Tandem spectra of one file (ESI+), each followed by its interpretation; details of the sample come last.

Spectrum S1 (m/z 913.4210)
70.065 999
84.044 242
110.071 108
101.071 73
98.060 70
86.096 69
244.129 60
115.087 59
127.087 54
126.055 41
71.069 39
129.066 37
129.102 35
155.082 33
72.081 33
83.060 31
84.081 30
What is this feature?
Small ions: 127.087 C6H11N2O+, 115.087 C5H11N2O+, 110.071 C5H8N3+, 101.071 C4H9N2O+, 98.060 C5H8NO+, 86.096 C5H12N+, 84.044 C4H6NO+, 70.065 C4H8N+. No formula scored well. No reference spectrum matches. tR 230 s.

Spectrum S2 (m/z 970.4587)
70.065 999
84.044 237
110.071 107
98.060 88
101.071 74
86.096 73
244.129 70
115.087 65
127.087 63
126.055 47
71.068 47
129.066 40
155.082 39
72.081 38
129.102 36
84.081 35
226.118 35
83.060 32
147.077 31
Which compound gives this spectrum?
Small ions: 127.087 C6H11N2O+, 115.087 C5H11N2O+, 110.071 C5H8N3+, 101.071 C4H9N2O+, 98.060 C5H8NO+, 86.096 C5H12N+, 84.044 C4H6NO+, 70.065 C4H8N+. No formula scored well. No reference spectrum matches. tR 230 s.

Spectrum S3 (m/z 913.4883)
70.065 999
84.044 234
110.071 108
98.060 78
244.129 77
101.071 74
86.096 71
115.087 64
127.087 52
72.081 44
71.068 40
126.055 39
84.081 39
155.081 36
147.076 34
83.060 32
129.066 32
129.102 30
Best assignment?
Small ions: 127.087 C6H11N2O+, 115.087 C5H11N2O+, 110.071 C5H8N3+, 101.071 C4H9N2O+, 98.060 C5H8NO+, 86.096 C5H12N+, 84.044 C4H6NO+, 70.065 C4H8N+. No formula scored well. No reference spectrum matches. tR 230 s.

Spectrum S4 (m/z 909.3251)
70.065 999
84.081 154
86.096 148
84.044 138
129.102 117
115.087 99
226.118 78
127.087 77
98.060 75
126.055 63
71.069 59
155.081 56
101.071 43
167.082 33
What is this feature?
Small ions: 129.102 C6H13N2O+, 127.087 C6H11N2O+, 126.055 C6H8NO2+, 115.087 C5H11N2O+, 98.060 C5H8NO+, 86.096 C5H12N+, 84.081 C5H10N+, 84.044 C4H6NO+, 70.065 C4H8N+. No formula scored well. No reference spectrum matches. tR 218 s.

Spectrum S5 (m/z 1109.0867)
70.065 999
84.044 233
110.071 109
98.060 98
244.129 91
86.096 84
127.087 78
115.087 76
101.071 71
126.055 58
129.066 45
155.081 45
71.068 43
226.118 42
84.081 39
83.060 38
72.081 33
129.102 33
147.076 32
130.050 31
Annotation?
Small ions: 127.087 C6H11N2O+, 126.055 C6H8NO2+, 115.087 C5H11N2O+, 110.071 C5H8N3+, 101.071 C4H9N2O+, 98.060 C5H8NO+, 86.096 C5H12N+, 84.044 C4H6NO+, 70.065 C4H8N+. No formula scored well. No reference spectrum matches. tR 229 s.

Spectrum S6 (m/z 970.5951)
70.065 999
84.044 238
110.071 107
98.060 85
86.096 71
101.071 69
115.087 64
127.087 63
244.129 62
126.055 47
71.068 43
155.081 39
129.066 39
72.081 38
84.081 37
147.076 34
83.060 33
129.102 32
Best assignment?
Small ions: 127.087 C6H11N2O+, 115.087 C5H11N2O+, 110.071 C5H8N3+, 101.071 C4H9N2O+, 98.060 C5H8NO+, 86.096 C5H12N+, 84.044 C4H6NO+, 70.065 C4H8N+. No formula scored well. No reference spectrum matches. tR 229 s.

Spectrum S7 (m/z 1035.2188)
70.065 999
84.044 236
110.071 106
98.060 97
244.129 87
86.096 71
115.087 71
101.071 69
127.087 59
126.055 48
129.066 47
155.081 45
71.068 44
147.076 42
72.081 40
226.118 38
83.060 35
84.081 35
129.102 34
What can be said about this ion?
Small ions: 127.087 C6H11N2O+, 115.087 C5H11N2O+, 110.071 C5H8N3+, 101.071 C4H9N2O+, 98.060 C5H8NO+, 86.096 C5H12N+, 84.044 C4H6NO+, 70.065 C4H8N+. No formula scored well. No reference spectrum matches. tR 230 s.

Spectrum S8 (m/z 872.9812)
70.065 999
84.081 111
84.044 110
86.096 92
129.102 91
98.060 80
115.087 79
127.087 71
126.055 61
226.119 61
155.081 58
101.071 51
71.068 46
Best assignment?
Small ions: 129.102 C6H13N2O+, 127.087 C6H11N2O+, 126.055 C6H8NO2+, 115.087 C5H11N2O+, 101.071 C4H9N2O+, 98.060 C5H8NO+, 86.096 C5H12N+, 84.081 C5H10N+, 84.044 C4H6NO+, 70.065 C4H8N+. No formula scored well. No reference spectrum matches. tR 218 s.

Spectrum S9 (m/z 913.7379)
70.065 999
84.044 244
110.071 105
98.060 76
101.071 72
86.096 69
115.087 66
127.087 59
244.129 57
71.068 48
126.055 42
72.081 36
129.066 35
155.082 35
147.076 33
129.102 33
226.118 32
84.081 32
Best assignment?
Small ions: 127.087 C6H11N2O+, 115.087 C5H11N2O+, 110.071 C5H8N3+, 101.071 C4H9N2O+, 98.060 C5H8NO+, 86.096 C5H12N+, 84.044 C4H6NO+, 70.065 C4H8N+. No formula scored well. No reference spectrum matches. tR 230 s.

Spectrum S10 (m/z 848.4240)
70.065 999 C4H8N+
86.096 158 C5H12N+
84.081 131 C5H10N+
84.044 116 C4H6NO+
129.102 102 C6H13N2O+
115.087 100 C5H11N2O+
127.087 79 C6H11N2O+
98.060 72 C5H8NO+
226.118 71 C10H16N3O3+
155.082 55 C7H11N2O2+
126.055 47 C6H8NO2+
71.069 47
101.071 30
Best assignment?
Tentative composition C48H58N5O9+. Estimated probability 0.52. tR 215 s.

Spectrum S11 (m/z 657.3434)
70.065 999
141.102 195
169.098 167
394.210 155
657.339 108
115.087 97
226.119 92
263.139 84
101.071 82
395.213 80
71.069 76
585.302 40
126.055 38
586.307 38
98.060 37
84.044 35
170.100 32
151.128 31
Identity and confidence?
C32H46N7O8+; most likely C32H45N7O8 as [M+H]+. No structure assigned. Class: Polypeptides. The selected precursor is its M+1 isotope peak. Estimated probability 0.91. tR 238 s.

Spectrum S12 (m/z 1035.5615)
70.065 999 C4H8N+
84.044 220 C4H6NO+
110.071 100 C5H8N3+
98.060 99 C5H8NO+
244.129 91 C10H18N3O4+
115.086 76 C5H11N2O+
101.071 73 C4H9N2O+
86.096 71 C5H12N+
127.087 65 C6H11N2O+
126.055 48 C6H8NO2+
155.081 42 C7H11N2O2+
71.068 41
147.076 40
84.081 37
129.066 36
83.060 34
Best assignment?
C44H79N10O18+; most likely C22H39N5O9 as [2M+H]+. No structure assigned. Another ion of the same compound would help confirm this. Estimated probability 0.81. tR 231 s.

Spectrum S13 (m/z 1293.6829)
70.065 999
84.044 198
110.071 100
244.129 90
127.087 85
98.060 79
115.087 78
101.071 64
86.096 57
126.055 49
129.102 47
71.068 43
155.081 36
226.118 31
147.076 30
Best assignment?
Small ions: 127.087 C6H11N2O+, 115.087 C5H11N2O+, 110.071 C5H8N3+, 101.071 C4H9N2O+, 98.060 C5H8NO+, 86.096 C5H12N+, 84.044 C4H6NO+, 70.065 C4H8N+. No formula scored well. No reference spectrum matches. tR 231 s.

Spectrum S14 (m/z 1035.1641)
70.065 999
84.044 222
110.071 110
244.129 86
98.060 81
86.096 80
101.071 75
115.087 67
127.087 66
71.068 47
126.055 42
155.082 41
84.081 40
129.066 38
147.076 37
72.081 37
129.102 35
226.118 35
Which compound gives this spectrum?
Small ions: 127.087 C6H11N2O+, 115.087 C5H11N2O+, 110.071 C5H8N3+, 101.071 C4H9N2O+, 98.060 C5H8NO+, 86.096 C5H12N+, 84.044 C4H6NO+, 70.065 C4H8N+. No formula scored well. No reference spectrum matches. tR 231 s.

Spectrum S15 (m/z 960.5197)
70.065 999 C4H8N+
98.060 245 C5H8NO+
126.055 211 C6H8NO2+
764.396 133
279.133 118 C14H19N2O4+
376.186 108 C19H26N3O5+
84.044 98 C4H6NO+
195.112 72 C10H15N2O2+
570.290 54
167.118 51 C9H15N2O+
597.593 43
138.075 43
960.506 42
110.071 41 C5H8N3+
170.111 40
101.071 39
86.096 38
449.239 36
127.086 33
58.990 33
153.169 32
What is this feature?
Tentative composition C49H70N9O11+. Estimated probability 0.58. tR 234 s.

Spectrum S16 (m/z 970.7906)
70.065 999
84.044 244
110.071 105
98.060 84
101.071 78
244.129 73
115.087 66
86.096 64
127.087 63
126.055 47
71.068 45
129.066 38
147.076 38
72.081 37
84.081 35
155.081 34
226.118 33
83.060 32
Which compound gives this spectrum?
Small ions: 127.087 C6H11N2O+, 115.087 C5H11N2O+, 110.071 C5H8N3+, 101.071 C4H9N2O+, 98.060 C5H8NO+, 86.096 C5H12N+, 84.044 C4H6NO+, 70.065 C4H8N+. No formula scored well. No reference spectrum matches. tR 229 s.

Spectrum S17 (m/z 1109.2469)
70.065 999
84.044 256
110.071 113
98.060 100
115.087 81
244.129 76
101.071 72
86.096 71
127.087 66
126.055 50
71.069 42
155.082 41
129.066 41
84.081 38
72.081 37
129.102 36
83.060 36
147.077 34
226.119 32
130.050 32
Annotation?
Small ions: 127.087 C6H11N2O+, 126.055 C6H8NO2+, 115.087 C5H11N2O+, 110.071 C5H8N3+, 101.071 C4H9N2O+, 98.060 C5H8NO+, 86.096 C5H12N+, 84.044 C4H6NO+, 70.065 C4H8N+. No formula scored well. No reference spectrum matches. tR 230 s.

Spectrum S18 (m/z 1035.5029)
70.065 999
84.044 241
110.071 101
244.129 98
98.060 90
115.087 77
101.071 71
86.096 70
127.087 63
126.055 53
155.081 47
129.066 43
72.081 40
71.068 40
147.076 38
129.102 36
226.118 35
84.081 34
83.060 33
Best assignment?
Small ions: 127.087 C6H11N2O+, 126.055 C6H8NO2+, 115.087 C5H11N2O+, 110.071 C5H8N3+, 101.071 C4H9N2O+, 98.060 C5H8NO+, 86.096 C5H12N+, 84.044 C4H6NO+, 70.065 C4H8N+. No formula scored well. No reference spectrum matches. tR 230 s.

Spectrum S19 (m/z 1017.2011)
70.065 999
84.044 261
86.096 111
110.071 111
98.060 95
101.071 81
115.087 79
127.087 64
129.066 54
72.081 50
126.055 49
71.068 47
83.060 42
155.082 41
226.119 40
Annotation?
Small ions: 129.066 C5H9N2O2+, 127.087 C6H11N2O+, 115.087 C5H11N2O+, 110.071 C5H8N3+, 101.071 C4H9N2O+, 98.060 C5H8NO+, 86.096 C5H12N+, 84.044 C4H6NO+, 70.065 C4H8N+. No formula scored well. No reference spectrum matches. tR 240 s.

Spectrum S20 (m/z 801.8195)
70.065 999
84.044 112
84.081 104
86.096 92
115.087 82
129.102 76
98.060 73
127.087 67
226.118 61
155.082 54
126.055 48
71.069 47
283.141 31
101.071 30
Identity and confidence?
Small ions: 155.082 C7H11N2O2+, 129.102 C6H13N2O+, 127.087 C6H11N2O+, 115.087 C5H11N2O+, 98.060 C5H8NO+, 86.096 C5H12N+, 84.081 C5H10N+, 84.044 C4H6NO+, 70.065 C4H8N+. No formula scored well. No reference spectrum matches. tR 215 s.

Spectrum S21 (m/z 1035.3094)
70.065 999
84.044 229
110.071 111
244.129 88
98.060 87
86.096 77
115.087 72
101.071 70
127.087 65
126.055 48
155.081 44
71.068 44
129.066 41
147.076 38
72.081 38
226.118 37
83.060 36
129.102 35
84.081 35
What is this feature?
Small ions: 127.087 C6H11N2O+, 115.087 C5H11N2O+, 110.071 C5H8N3+, 101.071 C4H9N2O+, 98.060 C5H8NO+, 86.096 C5H12N+, 84.044 C4H6NO+, 70.065 C4H8N+. No formula scored well. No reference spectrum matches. tR 230 s.

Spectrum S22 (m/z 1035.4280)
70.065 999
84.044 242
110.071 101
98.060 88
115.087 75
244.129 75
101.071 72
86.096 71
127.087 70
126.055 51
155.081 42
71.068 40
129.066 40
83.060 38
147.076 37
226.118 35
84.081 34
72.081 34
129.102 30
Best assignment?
Small ions: 127.087 C6H11N2O+, 126.055 C6H8NO2+, 115.087 C5H11N2O+, 110.071 C5H8N3+, 101.071 C4H9N2O+, 98.060 C5H8NO+, 86.096 C5H12N+, 84.044 C4H6NO+, 70.065 C4H8N+. No formula scored well. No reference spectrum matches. tR 228 s.

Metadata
Source: Homo sapiens
MS platform: Q Exactive
Sample: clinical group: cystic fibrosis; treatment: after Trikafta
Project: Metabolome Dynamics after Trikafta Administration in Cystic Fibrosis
